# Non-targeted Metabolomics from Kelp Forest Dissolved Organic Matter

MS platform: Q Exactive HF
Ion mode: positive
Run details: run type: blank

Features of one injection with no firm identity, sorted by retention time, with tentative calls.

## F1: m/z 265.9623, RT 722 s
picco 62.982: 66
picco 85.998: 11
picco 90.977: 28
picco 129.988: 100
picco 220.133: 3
Reads as inorganic or metal-containing ion. (p = 0.80)

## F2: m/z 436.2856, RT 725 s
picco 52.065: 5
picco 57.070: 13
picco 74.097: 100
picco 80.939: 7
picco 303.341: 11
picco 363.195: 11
Formula candidates: C28H38NO3+ (score 0.16, explains 54%).

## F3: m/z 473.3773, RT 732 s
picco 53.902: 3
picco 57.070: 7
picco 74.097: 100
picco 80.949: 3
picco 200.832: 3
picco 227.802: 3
Formula candidates: C26H53N2O3S+ (score 0.28, explains 65%).

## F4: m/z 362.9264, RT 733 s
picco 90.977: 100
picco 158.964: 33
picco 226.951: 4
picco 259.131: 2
Probably not a sample metabolite as such: salt cluster ion, C5H5O10Na6+. (p = 0.94)

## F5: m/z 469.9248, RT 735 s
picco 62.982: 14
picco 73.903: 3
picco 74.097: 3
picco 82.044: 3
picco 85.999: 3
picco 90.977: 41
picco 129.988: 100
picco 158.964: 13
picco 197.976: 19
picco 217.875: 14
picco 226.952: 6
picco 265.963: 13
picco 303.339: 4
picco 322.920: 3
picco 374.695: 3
Reads as inorganic or metal-containing ion. (p = 0.80)

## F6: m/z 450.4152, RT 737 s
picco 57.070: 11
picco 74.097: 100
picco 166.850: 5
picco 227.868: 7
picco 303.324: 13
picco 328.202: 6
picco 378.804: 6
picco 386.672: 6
No confident match or formula.

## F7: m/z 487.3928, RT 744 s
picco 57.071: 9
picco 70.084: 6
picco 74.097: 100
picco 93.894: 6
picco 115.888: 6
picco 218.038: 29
Formula candidates: C27H55N2O3S+ (score 0.10, explains 39%).

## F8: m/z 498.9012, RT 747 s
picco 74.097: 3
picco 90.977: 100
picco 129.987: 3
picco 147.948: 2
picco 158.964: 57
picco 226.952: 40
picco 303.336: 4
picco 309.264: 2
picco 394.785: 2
Probably not a sample metabolite as such: salt cluster ion, C7H3O10F6Na6+. (p = 0.96)

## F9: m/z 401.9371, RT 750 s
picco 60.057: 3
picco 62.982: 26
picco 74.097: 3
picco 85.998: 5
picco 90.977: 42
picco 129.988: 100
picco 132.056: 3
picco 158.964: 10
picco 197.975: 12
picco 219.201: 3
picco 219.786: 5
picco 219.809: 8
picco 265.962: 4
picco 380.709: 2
Reads as inorganic or metal-containing ion. (p = 0.80)

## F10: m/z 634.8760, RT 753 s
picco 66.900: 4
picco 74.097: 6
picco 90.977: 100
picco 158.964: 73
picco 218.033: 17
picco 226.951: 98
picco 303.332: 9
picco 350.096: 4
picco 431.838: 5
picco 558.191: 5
Reads as inorganic or metal-containing ion. (p = 0.80)

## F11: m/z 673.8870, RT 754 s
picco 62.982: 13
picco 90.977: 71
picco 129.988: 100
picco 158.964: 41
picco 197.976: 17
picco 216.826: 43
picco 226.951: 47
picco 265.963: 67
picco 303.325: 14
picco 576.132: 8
Reads as inorganic or metal-containing ion. (p = 0.80)

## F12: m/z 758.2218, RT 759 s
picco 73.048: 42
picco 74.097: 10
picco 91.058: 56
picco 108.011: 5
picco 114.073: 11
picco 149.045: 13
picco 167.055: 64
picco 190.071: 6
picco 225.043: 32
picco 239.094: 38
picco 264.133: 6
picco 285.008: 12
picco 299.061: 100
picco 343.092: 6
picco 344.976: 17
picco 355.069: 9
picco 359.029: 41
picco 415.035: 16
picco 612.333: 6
Reads as siloxane background ion. (p = 0.95)

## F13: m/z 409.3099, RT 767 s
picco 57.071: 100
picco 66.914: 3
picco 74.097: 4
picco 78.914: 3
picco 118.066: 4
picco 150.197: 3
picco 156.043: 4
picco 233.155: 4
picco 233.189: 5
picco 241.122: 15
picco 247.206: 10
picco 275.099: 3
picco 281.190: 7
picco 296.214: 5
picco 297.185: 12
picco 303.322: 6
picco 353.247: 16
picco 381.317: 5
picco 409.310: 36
Ion C28H41O2+, likely [M+H]+ of C28H40O2; structure open. (p = 0.79).
Possible structures for C28H40O2 [M+H]+ (probability): CC(C)(C)C1=CC(=C2C=C(C(C)(C)C)C(=O)C(C(C)(C)C)=C2)C=C(C(C)(C)C)C1=O 0.48; CC(C)(C)C1=CC(=C2C=C(C(C)(C)C)C=C(C(C)(C)C)C2=O)C(=O)C(C(C)(C)C)=C1 0.08; CC(C)(C)C1=CC(=O)C=C(C(C)(C)C)C1=C1C(C(C)(C)C)=CC(=O)C=C1C(C)(C)C 0.05; CC(C)(C)C1=CC(=C2C=C(C(C)(C)C)C(=O)C(C(C)(C)C)=C2)C(=O)C(C(C)(C)C)=C1 0.05; CC(C)CC1=CC(=C2C=C(C(C)(C)C)C(=O)C(C(C)(C)C)=C2)C=C(CC(C)C)C1=O 0.04; something else 0.30
Assigned peaks: 57.071 C4H9+; 247.206 C17H27O+; 281.190 C20H25O+; 381.317 C27H41O+ (CO lost); 409.310 C28H41O2+ precursor

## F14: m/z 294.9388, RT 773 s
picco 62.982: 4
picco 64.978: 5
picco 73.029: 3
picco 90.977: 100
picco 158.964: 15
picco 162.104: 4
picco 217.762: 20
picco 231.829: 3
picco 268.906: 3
Reads as inorganic or metal-containing ion. (p = 0.80)

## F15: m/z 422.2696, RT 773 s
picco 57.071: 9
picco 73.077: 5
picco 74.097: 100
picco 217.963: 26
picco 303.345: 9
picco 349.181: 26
Formula candidates: C27H36NO3+ (score 0.26, explains 53%).
